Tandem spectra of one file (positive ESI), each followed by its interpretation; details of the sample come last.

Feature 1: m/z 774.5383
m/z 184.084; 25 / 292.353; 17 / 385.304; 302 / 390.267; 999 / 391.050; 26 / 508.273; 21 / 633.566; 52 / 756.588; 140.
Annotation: The ion is C45H77NO7P+. Likely class: Glycerophospholipids. A better scan would help confirm this. (p = 0.98). It comes off at 55.8 min.

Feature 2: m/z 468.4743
m/z 95.085; 281 [C7H11+] / 100.075; 529 [C5H10NO+] / 118.086; 403 [C5H12NO2+] / 294.347; 208 / 297.111; 234 / 304.966; 227 / 340.394; 422 [C23H50N+] / 408.418; 604 [C27H54NO+] / 422.398; 999 / 450.463; 486 [C30H60NO+].
Annotation: Best ion formula, uncertain: C30H62NO2+. (p = 0.73). It comes off at 56.2 min.

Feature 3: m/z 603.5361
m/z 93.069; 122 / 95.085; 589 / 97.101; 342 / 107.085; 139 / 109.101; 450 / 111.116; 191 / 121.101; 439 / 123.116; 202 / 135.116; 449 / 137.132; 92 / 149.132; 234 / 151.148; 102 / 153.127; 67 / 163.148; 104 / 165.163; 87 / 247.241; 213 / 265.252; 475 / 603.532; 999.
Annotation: Tentative formulas, best first: C36H75O4S+ (97% of fragment height). Low-mass fragments fit 165.163 C12H21+, 163.148 C12H19+, 153.127 C10H17O+, 151.148 C11H19+, 149.132 C11H17+, 137.132 C10H17+, 135.116 C10H15+, 123.116 C9H15+, 121.101 C9H13+, 111.116 C8H15+, 109.101 C8H13+, 107.085 C8H11+, 97.101 C7H13+, 95.085 C7H11+, 93.069 C7H9+. It comes off at 57.1 min.

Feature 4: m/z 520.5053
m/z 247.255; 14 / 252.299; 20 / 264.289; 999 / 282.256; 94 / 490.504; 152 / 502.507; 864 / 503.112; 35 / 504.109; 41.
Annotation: The ion is C34H66NO2+. A better scan would help confirm this. Some main peaks are unassigned, so the spectrum may be mixed. It comes off at 56.2 min.

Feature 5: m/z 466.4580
m/z 95.085; 62 [C7H11+] / 99.080; 157 [C6H11O+] / 109.100; 58 [C8H13+] / 111.117; 58 [C8H15+] / 113.096; 69 [C7H13O+] / 123.116; 71 [C9H15+] / 127.074; 67 [C7H11O2+] / 270.315; 65 [C18H40N+] / 282.314; 63 [C19H40N+] / 340.391; 137 [C23H50N+] / 392.423; 71 [C27H54N+] / 406.403; 174 [C27H52NO+] / 410.432; 106 [C27H56NO+] / 420.382; 172 / 424.447; 124 [C28H58NO+] / 448.416; 116 / 448.453; 220 / 466.458; 999 [C30H60NO2+ precursor].
Annotation: Best ion formula, uncertain: C30H60NO2+. A better scan would help confirm this. (p = 0.72). It comes off at 54.7 min.

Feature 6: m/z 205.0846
m/z 149.095; 999 [C10H13O+] / 163.134; 55 / 164.003; 28 / 193.096; 27 / 194.065; 30 / 195.052; 201 / 196.102; 16 / 197.009; 16 / 205.081; 20.
Annotation: Best ion formula, uncertain: C12H13O3+. (p = 0.84). It comes off at 55.9 min.
Candidates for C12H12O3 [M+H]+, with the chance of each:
  4-ethyl-7-methoxycoumarin, CCc1cc(=O)oc2cc(OC)ccc12 (14%)
  something else (86%)

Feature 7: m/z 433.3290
m/z 95.085; 148 [C7H11+] / 97.100; 151 [C7H13+] / 98.983; 97 / 109.101; 284 [C8H13+] / 111.116; 166 [C8H15+] / 121.101; 114 [C9H13+] / 123.116; 331 [C9H15+] / 125.096; 101 [C8H13O+] / 125.132; 78 [C9H17+] / 135.080; 88 [C9H11O+] / 135.116; 97 [C10H15+] / 137.132; 168 [C10H17+] / 139.111; 90 [C9H15O+] / 149.023; 999 [C8H5O3+] / 149.132; 102 [C11H17+] / 151.148; 77 [C11H19+] / 163.147; 87 [C12H19+] / 415.391; 64.
Annotation: Likely formula C27H44O4 ([M+H]+, ion C27H45O4+). Likely class: Benzene and substituted derivatives. (p = 0.82). It comes off at 54.7 min.

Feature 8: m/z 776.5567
m/z 184.029; 12 / 292.323; 18 / 309.274; 12 / 387.288; 371 [C25H39O3+] / 388.287; 24 / 390.261; 999 [C23H36NO4+] / 391.263; 19 / 392.251; 13 / 510.291; 19 / 591.651; 50 / 635.561; 225 / 758.576; 146.
Annotation: A weak lead: PE O-40:7, C45H78NO7P, [M+H]+. A better scan would help confirm this. (p = 0.66). It comes off at 56.3 min.

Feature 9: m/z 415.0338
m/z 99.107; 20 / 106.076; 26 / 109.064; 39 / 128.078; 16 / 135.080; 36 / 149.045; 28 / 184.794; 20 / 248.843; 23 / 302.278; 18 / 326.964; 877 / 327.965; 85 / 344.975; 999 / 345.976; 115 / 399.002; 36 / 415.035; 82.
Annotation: Likely inorganic or metal-containing ion. (p = 0.80). It comes off at 55.6 min.

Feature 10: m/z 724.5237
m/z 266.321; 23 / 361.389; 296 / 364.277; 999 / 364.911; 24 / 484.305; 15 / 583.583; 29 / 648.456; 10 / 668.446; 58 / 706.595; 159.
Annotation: Best ion formula, uncertain: C41H75NO7P+. A better scan would help confirm this. It comes off at 55.5 min.

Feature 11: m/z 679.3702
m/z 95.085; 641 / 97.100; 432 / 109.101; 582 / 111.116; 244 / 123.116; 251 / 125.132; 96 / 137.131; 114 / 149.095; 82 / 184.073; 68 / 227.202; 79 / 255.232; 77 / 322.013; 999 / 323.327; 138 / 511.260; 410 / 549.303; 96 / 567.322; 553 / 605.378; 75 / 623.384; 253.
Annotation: Low-mass fragments fit 137.131 C10H17+, 125.132 C9H17+, 123.116 C9H15+, 111.116 C8H15+, 109.101 C8H13+, 97.100 C7H13+, 95.085 C7H11+. It comes off at 55.7 min.

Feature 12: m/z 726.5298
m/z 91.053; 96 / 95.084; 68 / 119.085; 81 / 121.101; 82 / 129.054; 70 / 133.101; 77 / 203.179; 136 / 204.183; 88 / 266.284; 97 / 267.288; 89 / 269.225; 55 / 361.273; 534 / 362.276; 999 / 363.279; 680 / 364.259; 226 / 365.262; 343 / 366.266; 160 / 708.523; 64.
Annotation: Best ion formula, uncertain: C41H75NO7P+. The selected precursor is its M+2 isotope peak. (p = 0.83). It comes off at 55.7 min.

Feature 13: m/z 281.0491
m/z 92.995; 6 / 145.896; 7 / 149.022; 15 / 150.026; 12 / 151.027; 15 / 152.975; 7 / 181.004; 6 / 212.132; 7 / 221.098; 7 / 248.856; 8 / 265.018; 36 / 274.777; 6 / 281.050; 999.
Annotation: Best ion formula, uncertain: C13H14ClN2OS+. A better scan would help confirm this. It comes off at 56.8 min.

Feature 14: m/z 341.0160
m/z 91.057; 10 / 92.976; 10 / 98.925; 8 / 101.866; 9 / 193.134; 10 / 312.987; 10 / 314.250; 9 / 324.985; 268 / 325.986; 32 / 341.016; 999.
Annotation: Likely inorganic or metal-containing ion. (p = 0.80). It comes off at 56.5 min.

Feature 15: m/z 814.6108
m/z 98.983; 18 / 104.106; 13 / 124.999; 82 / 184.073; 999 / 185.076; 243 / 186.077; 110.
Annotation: Probably PC 38:3, C46H86NO8P, as [M+H]+. The selected precursor is its M+2 isotope peak. (p = 0.78). It comes off at 56.9 min.

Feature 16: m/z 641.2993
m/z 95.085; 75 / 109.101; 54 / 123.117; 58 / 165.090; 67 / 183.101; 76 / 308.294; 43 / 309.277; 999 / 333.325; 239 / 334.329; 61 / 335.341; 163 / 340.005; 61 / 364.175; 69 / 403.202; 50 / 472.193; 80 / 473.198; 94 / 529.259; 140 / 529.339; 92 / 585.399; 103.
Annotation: Low-mass fragments fit 123.117 C9H15+, 109.101 C8H13+, 95.085 C7H11+. It comes off at 55.0 min.

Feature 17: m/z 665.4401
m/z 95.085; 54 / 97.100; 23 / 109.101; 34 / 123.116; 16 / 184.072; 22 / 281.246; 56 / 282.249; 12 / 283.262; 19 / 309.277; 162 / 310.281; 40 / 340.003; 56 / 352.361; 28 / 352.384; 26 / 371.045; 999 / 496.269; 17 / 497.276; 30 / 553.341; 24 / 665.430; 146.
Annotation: Best ion formula, uncertain: C39H58FN4O4+. A better scan would help confirm this. Some main peaks are unassigned, so the spectrum may be mixed. It comes off at 54.6 min.

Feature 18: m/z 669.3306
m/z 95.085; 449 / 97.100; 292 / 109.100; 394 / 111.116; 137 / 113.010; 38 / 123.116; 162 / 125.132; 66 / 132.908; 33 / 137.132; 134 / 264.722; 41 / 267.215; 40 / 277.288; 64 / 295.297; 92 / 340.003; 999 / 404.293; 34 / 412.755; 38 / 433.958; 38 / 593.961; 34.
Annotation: Low-mass fragments fit 137.132 C10H17+, 125.132 C9H17+, 123.116 C9H15+, 111.116 C8H15+, 109.100 C8H13+, 97.100 C7H13+, 95.085 C7H11+. It comes off at 56.8 min.

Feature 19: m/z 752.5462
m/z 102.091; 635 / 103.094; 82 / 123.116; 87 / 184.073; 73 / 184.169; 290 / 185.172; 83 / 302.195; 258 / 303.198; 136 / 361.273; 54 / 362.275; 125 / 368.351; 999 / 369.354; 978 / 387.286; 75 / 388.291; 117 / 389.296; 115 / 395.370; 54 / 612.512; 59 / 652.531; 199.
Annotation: Best ion formula, uncertain: C43H77NO7P+. The selected precursor is its M+2 isotope peak. (p = 0.61). It comes off at 56.1 min.

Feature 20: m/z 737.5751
m/z 124.999; 31 / 184.073; 999 [C5H15NO4P+] / 185.076; 361 / 186.077; 276 [C11H10N2O+•] / 187.081; 33.
Annotation: Best ion formula, uncertain: C39H82N2O8P+. A better scan would help confirm this. (p = 0.78). It comes off at 55.4 min.

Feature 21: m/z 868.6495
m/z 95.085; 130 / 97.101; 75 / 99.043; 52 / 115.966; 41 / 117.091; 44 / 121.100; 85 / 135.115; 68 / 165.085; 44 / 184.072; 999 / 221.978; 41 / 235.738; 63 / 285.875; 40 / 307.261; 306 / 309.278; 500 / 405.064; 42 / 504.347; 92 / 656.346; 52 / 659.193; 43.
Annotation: Low-mass fragments fit 121.100 C9H13+, 97.101 C7H13+, 95.085 C7H11+. It comes off at 56.8 min.

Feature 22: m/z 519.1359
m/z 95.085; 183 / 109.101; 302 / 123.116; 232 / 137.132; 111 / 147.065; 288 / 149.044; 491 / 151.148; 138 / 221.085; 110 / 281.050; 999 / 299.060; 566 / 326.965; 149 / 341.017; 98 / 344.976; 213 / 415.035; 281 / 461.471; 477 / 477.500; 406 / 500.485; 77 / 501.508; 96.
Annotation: Low-mass fragments fit 151.148 C11H19+, 137.132 C10H17+, 123.116 C9H15+, 109.101 C8H13+, 95.085 C7H11+. It comes off at 56.3 min.

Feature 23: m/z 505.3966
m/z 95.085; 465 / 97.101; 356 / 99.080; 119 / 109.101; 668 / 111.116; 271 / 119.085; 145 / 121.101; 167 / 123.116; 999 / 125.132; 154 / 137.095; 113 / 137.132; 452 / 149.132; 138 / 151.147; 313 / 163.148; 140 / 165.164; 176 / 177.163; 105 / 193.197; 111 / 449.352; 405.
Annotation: Tentative formulas, best first: C30H53N2O4+ (90% of fragment height). If right, neutral C30H52N2O4, [M+H]+. Assuming C30H53N2O4+: fragments: 177.163 C13H21+, 165.164 C12H21+, 163.148 C12H19+, 151.147 C11H19+, 149.132 C11H17+, 137.132 C10H17+, 137.095 C9H13O+, 125.132 C9H17+, 123.116 C9H15+, 121.101 C9H13+, 119.085 C9H11+, 111.116 C8H15+, 109.101 C8H13+, 99.080 C6H11O+, 97.101 C7H13+, 95.085 C7H11+. It comes off at 55.1 min.

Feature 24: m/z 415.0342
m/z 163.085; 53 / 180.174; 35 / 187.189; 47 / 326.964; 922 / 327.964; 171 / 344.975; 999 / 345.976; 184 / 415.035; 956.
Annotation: Likely inorganic or metal-containing ion. (p = 0.80). It comes off at 56.6 min.

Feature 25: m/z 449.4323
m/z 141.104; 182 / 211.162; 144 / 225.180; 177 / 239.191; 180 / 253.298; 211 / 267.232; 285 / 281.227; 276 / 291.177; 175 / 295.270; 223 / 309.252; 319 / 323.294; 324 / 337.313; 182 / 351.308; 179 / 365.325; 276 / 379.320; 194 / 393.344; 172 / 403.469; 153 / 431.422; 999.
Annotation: A weak lead: FA 30:2, C30H56O2, [M+H]+. Some main peaks are unassigned, so the spectrum may be mixed. It comes off at 54.9 min.

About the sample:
Source: Homo sapiens
MS platform: LTQ Orbitrap Velos
Run details: material: primary human microvascular endothelial cells; extract: MPLEx chloroform phase (lipids); method: lipidomics, positive mode, HSS T3 column, LTQ Orbitrap Velos; time: 36 h; treatment: icMERS-CoV infection
Project: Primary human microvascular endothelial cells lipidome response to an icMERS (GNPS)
